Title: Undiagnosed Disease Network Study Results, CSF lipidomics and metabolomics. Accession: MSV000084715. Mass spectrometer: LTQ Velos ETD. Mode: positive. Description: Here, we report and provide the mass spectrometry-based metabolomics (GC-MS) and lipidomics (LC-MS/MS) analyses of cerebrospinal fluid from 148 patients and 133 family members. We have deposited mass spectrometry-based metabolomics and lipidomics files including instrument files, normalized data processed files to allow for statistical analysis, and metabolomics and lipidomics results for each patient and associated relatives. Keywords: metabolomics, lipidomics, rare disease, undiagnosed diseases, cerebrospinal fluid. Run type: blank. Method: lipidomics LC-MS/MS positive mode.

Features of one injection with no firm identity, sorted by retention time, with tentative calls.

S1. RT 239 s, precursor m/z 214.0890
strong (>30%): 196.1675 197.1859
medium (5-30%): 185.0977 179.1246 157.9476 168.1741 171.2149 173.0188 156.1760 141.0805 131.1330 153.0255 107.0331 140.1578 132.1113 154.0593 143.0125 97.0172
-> Unassigned.

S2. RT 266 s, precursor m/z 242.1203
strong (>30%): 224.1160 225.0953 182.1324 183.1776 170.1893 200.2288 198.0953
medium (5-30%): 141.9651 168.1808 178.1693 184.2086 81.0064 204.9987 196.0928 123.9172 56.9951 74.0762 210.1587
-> Mass differences fit NH3 to 225.0953.

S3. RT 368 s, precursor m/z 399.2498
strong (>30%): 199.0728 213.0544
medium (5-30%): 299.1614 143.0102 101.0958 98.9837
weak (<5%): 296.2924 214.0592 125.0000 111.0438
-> Likely Tri(butoxyethyl)phosphate, CCCCOCCOP(=O)(OCCOCCCC)OCCOCCCC (C18H39O7P, [M+H]+).
Ranked candidates for C18H39O7P [M+H]+: 88% Tri(butoxyethyl)phosphate, CCCCOCCOP(=O)(OCCOCCCC)OCCOCCCC; 12% none of these
Peak assignments: 299.1614 C12H28O6P+; 199.0728 C6H16O5P+; 143.0102 C2H8O5P+; 101.0958 C6H13O+; 98.9837 H4O4P+

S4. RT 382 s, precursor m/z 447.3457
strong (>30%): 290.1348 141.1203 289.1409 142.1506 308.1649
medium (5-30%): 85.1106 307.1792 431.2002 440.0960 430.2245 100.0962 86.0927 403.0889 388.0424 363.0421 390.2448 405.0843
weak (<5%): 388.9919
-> Tentative composition C28H47O4+. A better scan would help confirm this. Some main peaks are unassigned, so the spectrum may be mixed.

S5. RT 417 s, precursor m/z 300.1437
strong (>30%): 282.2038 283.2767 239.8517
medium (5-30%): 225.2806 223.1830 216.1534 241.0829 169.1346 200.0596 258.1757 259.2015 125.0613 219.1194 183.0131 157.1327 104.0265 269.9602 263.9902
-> By mass alone: 125.0613 C7H9O2+.

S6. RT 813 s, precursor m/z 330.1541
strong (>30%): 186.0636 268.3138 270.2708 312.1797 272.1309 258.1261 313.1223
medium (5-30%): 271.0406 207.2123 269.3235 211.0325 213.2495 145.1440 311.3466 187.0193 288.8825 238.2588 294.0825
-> By mass alone: 145.1440 C6H17N4+.

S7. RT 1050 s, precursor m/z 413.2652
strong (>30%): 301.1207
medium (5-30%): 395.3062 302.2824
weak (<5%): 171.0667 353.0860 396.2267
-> Tentative composition C24H38NaO4+. This ion alone may not settle the call.

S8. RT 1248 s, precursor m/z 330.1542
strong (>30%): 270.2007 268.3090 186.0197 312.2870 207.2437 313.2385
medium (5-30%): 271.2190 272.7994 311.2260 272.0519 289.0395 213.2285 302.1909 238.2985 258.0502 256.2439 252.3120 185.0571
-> Unknown.

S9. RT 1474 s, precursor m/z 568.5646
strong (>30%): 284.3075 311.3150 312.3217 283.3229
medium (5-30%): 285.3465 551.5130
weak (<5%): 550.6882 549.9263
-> Composition C36H74NO3+; not identified further. A better scan would help confirm this.

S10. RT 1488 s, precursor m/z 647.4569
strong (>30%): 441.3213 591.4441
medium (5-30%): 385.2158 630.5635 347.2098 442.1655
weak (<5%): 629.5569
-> Composition C42H64O3P+; not identified further. A better scan would help confirm this.
